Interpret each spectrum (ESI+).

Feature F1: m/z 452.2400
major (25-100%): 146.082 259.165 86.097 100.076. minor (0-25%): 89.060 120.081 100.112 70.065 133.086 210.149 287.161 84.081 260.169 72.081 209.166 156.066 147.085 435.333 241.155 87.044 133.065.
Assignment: C22H34N3O7+; most likely C22H33N3O7 as [M+H]+. No structure assigned. Class: Carboxylic acids and derivatives. Confidence 0.86. Retention time: 169 s.
Peaks: 287.161 = C13H23N2O5+; 259.165 = C12H23N2O4+; 241.155 = C12H21N2O3+; 210.149 = C12H20NO2+; 209.166 = C12H21N2O+; 156.066 = C7H10NO3+; 146.082 = C6H12NO3+; 133.086 = C6H13O3+; 133.065 = C9H9O+; 120.081 = C8H10N+; 100.112 = C6H14N+; 100.076 = C5H10NO+; 89.060 = C4H9O2+; 87.044 = C4H7O2+; 86.097 = C5H12N+; 84.081 = C5H10N+; 72.081 = C4H10N+; 70.065 = C4H8N+

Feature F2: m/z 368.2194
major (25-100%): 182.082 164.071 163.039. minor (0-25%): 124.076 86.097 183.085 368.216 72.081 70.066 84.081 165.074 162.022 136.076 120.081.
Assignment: Tentative composition C18H30N3O5+. This ion alone may not settle the call. Confidence 0.62. Retention time: 163 s.
Peaks: 368.216 = precursor; 182.082 = C9H12NO3+; 164.071 = C9H10NO2+; 163.039 = C9H7O3+; 136.076 = C8H10NO+; 124.076 = C7H10NO+; 120.081 = C8H10N+; 86.097 = C5H12N+; 84.081 = C5H10N+; 72.081 = C4H10N+; 70.066 = C4H8N+

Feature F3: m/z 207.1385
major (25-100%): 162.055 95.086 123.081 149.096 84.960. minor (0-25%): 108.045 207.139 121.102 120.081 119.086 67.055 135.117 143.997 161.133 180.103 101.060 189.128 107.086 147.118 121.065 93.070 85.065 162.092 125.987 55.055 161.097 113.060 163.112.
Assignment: Neutral losses: H2O to 189.128, CH2O2 to 161.133, C2H4O2 to 147.118. Low-mass fragments fit 163.112 C11H15O+, 161.133 C12H17+, 149.096 C10H13O+, 147.118 C11H15+, 135.117 C10H15+, 123.081 C8H11O+, 121.102 C9H13+, 121.065 C8H9O+, 119.086 C9H11+, 113.060 C6H9O2+, 107.086 C8H11+, 101.060 C5H9O2+, 95.086 C7H11+, 93.070 C7H9+, 85.065 C5H9O+, 67.055 C5H7+, 55.055 C4H7+. Retention time: 155 s.

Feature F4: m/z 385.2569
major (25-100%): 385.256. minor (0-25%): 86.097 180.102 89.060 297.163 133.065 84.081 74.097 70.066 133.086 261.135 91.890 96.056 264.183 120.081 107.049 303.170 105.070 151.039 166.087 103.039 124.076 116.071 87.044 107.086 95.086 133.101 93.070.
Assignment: Low-mass fragments fit 133.101 C10H13+, 133.086 C6H13O3+, 124.076 C7H10NO+, 120.081 C8H10N+, 116.071 C5H10NO2+, 107.086 C8H11+, 107.049 C7H7O+, 105.070 C8H9+, 103.039 C4H7O3+, 96.056 C4H6N3+, 95.086 C7H11+, 93.070 C7H9+, 89.060 C4H9O2+, 87.044 C4H7O2+, 86.097 C5H12N+, 84.081 C5H10N+, 74.097 C4H12N+, 70.066 C4H8N+. Retention time: 178 s.

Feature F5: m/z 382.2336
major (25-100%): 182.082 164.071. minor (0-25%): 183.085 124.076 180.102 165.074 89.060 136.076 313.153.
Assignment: Tentative formulas, best first: C19H32N3O5+ (score 0.62, explains 82%). The first would be C19H31N3O5 as [M+H]+. Under C19H32N3O5+: fragments: 182.082 C9H12NO3+, 180.102 C10H14NO2+, 164.071 C9H10NO2+, 136.076 C8H10NO+, 124.076 C7H10NO+. Retention time: 177 s.

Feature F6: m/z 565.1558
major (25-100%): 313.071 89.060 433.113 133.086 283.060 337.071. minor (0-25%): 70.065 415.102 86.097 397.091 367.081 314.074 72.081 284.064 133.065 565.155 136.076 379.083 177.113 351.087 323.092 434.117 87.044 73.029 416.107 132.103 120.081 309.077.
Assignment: Neutral losses: C5H8O4 to 433.113. Low-mass fragments fit 136.076 C8H10NO+, 133.086 C6H13O3+, 132.103 C6H14NO2+, 120.081 C8H10N+, 89.060 C4H9O2+, 87.044 C4H7O2+, 86.097 C5H12N+, 73.029 C3H5O2+, 72.081 C4H10N+, 70.065 C4H8N+. Retention time: 165 s.

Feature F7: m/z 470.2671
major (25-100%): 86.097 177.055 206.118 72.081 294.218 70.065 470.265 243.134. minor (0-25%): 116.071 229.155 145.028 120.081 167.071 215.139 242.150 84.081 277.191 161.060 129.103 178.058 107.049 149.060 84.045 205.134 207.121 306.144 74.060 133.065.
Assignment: C26H36N3O5+; most likely C26H35N3O5 as [M+H]+. No structure assigned. This scan alone may not settle the call. Confidence 0.72. Retention time: 165 s.
Peaks: 470.265 = precursor; 306.144 = C15H20N3O4+; 294.218 = C16H28N3O2+; 277.191 = C16H25N2O2+; 243.134 = C11H19N2O4+; 242.150 = C11H20N3O3+; 229.155 = C11H21N2O3+; 215.139 = C10H19N2O3+; 206.118 = C12H16NO2+; 205.134 = C12H17N2O+; 177.055 = C10H9O3+; 167.071 = C9H11O3+; 161.060 = C10H9O2+; 149.060 = C9H9O2+; 145.028 = C9H5O2+; 133.065 = C9H9O+; 129.103 = C6H13N2O+; 120.081 = C8H10N+; 116.071 = C5H10NO2+; 107.049 = C7H7O+; 86.097 = C5H12N+; 84.081 = C5H10N+; 84.045 = C4H6NO+; 74.060 = C3H8NO+; 72.081 = C4H10N+; 70.065 = C4H8N+

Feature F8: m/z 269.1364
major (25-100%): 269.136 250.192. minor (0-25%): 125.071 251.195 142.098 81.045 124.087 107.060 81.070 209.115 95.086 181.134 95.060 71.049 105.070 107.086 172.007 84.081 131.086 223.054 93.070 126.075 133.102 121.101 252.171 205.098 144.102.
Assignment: Tentative composition C12H22NaO5+. The call may need more than this one scan. Retention time: 168 s.

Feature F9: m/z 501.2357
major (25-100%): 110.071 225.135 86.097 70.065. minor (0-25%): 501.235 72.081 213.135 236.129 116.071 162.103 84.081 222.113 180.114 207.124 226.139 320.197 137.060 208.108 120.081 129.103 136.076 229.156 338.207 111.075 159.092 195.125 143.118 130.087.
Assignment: Low-mass fragments fit 162.103 C9H12N3+, 137.060 C8H9O2+, 136.076 C8H10NO+, 129.103 C6H13N2O+, 120.081 C8H10N+, 116.071 C5H10NO2+, 110.071 C5H8N3+, 86.097 C5H12N+, 84.081 C5H10N+, 72.081 C4H10N+, 70.065 C4H8N+. Retention time: 164 s.

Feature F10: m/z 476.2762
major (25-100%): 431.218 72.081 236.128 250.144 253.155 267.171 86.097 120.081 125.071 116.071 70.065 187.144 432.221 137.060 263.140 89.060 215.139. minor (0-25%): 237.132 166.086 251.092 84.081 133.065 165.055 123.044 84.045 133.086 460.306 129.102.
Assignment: Neutral losses: C2H7N to 431.218. Low-mass fragments fit 133.086 C6H13O3+, 129.102 C6H13N2O+, 125.071 C6H9N2O+, 123.044 C7H7O2+, 120.081 C8H10N+, 116.071 C5H10NO2+, 89.060 C4H9O2+, 86.097 C5H12N+, 84.081 C5H10N+, 84.045 C4H6NO+, 72.081 C4H10N+, 70.065 C4H8N+. Tentative formulas, best first: C25H38N3O6+ (score 0.43, explains 96%). Retention time: 172 s.

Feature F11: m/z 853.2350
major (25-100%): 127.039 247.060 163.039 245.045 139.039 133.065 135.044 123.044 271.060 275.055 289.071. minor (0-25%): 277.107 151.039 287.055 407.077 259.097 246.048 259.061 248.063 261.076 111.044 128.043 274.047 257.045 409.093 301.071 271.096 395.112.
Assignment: Low-mass fragments fit 139.039 C7H7O3+, 127.039 C6H7O3+, 123.044 C7H7O2+, 111.044 C6H7O2+. Retention time: 178 s.

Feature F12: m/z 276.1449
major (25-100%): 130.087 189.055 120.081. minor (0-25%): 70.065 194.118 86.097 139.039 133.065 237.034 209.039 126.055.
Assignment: Tentative composition C12H22NO6+. This scan alone may not settle the call. Confidence 0.71. Retention time: 157 s.
Peaks: 194.118 = C11H16NO2+ loss of CH6O4; 139.039 = C7H7O3+; 133.065 = C9H9O+; 130.087 = C6H12NO2+; 126.055 = C6H8NO2+; 120.081 = C8H10N+; 86.097 = C5H12N+; 70.065 = C4H8N+

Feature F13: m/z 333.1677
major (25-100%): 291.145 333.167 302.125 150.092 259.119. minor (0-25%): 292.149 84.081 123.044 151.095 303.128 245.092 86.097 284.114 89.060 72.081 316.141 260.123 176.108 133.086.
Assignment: Tentative composition C15H21N6O3+. This scan alone may not settle the call. Confidence 0.68. Retention time: 161 s.
Peaks: 333.167 = precursor; 316.141 = C15H18N5O3+ loss of NH3; 302.125 = C14H16N5O3+ loss of CH5N; 291.145 = C14H19N4O3+ loss of CH2N2; 284.114 = C14H14N5O2+ loss of CH7NO; 259.119 = C13H15N4O2+ loss of C2H6N2O; 245.092 = C13H13N2O3+ loss of C2H8N4; 176.108 = C11H14NO+; 150.092 = C9H12NO+; 123.044 = C7H7O2+; 86.097 = C5H12N+; 84.081 = C5H10N+; 72.081 = C4H10N+

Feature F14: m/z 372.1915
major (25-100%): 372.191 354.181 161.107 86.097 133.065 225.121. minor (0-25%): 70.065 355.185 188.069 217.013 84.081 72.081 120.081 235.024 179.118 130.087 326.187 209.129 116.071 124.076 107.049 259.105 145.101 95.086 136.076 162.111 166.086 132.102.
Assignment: Tentative composition C20H26N3O4+. Confidence 0.80. Retention time: 170 s.
Peaks: 372.191 = precursor; 354.181 = C20H24N3O3+ loss of H2O; 326.187 = C19H24N3O2+ loss of CH2O2; 209.129 = C11H17N2O2+; 179.118 = C10H15N2O+; 166.086 = C9H12NO2+; 161.107 = C10H13N2+; 145.101 = C11H13+; 136.076 = C8H10NO+; 133.065 = C9H9O+; 132.102 = C6H14NO2+; 130.087 = C6H12NO2+; 124.076 = C7H10NO+; 120.081 = C8H10N+; 116.071 = C5H10NO2+; 107.049 = C7H7O+; 95.086 = C7H11+; 86.097 = C5H12N+; 84.081 = C5H10N+; 72.081 = C4H10N+; 70.065 = C4H8N+

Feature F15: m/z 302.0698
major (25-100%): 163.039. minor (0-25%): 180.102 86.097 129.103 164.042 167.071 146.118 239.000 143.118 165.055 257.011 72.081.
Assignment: Low-mass fragments fit 86.097 C5H12N+. Tentative formulas, best first: C12H16NO6S+ (score 0.14, explains 72%). Retention time: 160 s.

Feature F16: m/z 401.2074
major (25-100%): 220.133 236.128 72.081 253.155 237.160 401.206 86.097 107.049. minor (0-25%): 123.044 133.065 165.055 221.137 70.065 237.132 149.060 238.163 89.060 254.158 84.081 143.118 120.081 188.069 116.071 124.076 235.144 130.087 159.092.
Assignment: C22H29N2O5+; most likely C22H28N2O5 as [M+H]+. No structure assigned. Confidence 0.88. Retention time: 171 s.
Peaks: 401.206 = precursor; 253.155 = C13H21N2O3+; 237.160 = C13H21N2O2+; 236.128 = C13H18NO3+; 235.144 = C13H19N2O2+; 220.133 = C13H18NO2+; 165.055 = C9H9O3+; 159.092 = C10H11N2+; 149.060 = C9H9O2+; 143.118 = C7H15N2O+; 133.065 = C9H9O+; 130.087 = C6H12NO2+; 124.076 = C7H10NO+; 123.044 = C7H7O2+; 120.081 = C8H10N+; 116.071 = C5H10NO2+; 107.049 = C7H7O+; 86.097 = C5H12N+; 84.081 = C5H10N+; 72.081 = C4H10N+; 70.065 = C4H8N+
Chance of each structure for C22H28N2O5 [M+H]+: O=C(CCc1ccc(O)cc1)NCCCCNC(=O)CCc1ccc(O)c(O)c1 (in silico), p=0.22; none of these, p=0.78

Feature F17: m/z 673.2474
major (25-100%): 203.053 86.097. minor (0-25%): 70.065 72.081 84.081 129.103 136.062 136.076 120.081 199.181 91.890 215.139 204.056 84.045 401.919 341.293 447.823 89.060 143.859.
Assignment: Low-mass fragments fit 136.076 C8H10NO+, 136.062 C5H6N5+, 129.103 C6H13N2O+, 120.081 C8H10N+, 86.097 C5H12N+, 84.081 C5H10N+, 72.081 C4H10N+, 70.065 C4H8N+. Retention time: 168 s.

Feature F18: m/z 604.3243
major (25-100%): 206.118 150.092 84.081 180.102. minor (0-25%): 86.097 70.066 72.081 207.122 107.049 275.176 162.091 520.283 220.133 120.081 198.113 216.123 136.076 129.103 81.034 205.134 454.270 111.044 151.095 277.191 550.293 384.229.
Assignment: Tentative composition C31H46N3O9+. Confidence 0.59. Retention time: 155 s.
Peaks: 550.293 = C31H40N3O6+ loss of 3 H2O; 520.283 = C30H38N3O5+ loss of CH8O4; 454.270 = C26H36N3O4+; 384.229 = C22H30N3O3+; 277.191 = C16H25N2O2+; 275.176 = C16H23N2O2+; 220.133 = C13H18NO2+; 216.123 = C10H18NO4+; 206.118 = C12H16NO2+; 205.134 = C12H17N2O+; 198.113 = C10H16NO3+; 180.102 = C10H14NO2+; 162.091 = C10H12NO+; 150.092 = C9H12NO+; 136.076 = C8H10NO+; 129.103 = C6H13N2O+; 120.081 = C8H10N+; 111.044 = C6H7O2+; 107.049 = C7H7O+; 86.097 = C5H12N+; 84.081 = C5H10N+; 81.034 = C5H5O+; 72.081 = C4H10N+; 70.066 = C4H8N+
Chance of each structure for C31H45N3O9 [M+H]+: O=C(CCc1ccc(O)cc1)NCCCN(CCCCNCC(=O)C(O)C(O)C(O)CO)C(=O)CCc1ccc(O)cc1 (in silico), p=0.14; none of these, p=0.86

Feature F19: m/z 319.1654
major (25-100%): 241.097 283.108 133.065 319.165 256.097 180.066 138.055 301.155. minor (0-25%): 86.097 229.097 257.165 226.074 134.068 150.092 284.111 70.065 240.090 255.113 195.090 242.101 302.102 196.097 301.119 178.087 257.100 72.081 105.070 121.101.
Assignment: C17H23N2O4+; most likely C17H22N2O4 as [M+H]+. No structure assigned. Confidence 0.72. Retention time: 173 s.
Peaks: 319.165 = precursor; 301.155 = C17H21N2O3+ loss of H2O; 257.165 = C16H21N2O+ loss of CH2O3; 256.097 = C15H14NO3+ loss of C2H9NO; 255.113 = C15H15N2O2+ loss of C2H8O2; 241.097 = C14H13N2O2+ loss of C3H10O2; 240.090 = C14H12N2O2+•; 229.097 = C13H13N2O2+ loss of C4H10O2; 196.097 = C10H14NO3+; 195.090 = C10H13NO3+•; 180.066 = C9H10NO3+; 178.087 = C10H12NO2+; 150.092 = C9H12NO+; 138.055 = C7H8NO2+; 133.065 = C9H9O+; 121.101 = C9H13+; 105.070 = C8H9+; 86.097 = C5H12N+; 72.081 = C4H10N+; 70.065 = C4H8N+

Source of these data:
Organism: Homo sapiens
MS platform: Q Exactive
Preparation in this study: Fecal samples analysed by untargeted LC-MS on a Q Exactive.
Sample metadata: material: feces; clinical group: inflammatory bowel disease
Project: IBD Stool Samples Metabolomics
